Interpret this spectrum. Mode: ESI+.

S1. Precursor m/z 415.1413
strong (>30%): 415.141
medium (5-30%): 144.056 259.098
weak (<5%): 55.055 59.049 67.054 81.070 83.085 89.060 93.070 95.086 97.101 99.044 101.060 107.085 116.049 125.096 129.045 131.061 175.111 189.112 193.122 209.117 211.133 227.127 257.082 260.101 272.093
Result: Low-mass fragments fit 144.056 C8H6N3+, 125.096 C8H13O+, 99.044 C5H7O2+, 97.101 C7H13+. Formula: undetermined. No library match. Retention 5.1 min.

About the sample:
Source given for the study: built environment
Mass spectrometer: Q Exactive
Sample metadata: extract: 50% ethanol; surface location: 2nd floor west lounge; method: C18 positive ESI Q Exactive Plus; setting: research building; material: whiteboard surface swab
Project: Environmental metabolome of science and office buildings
Keywords: built environment
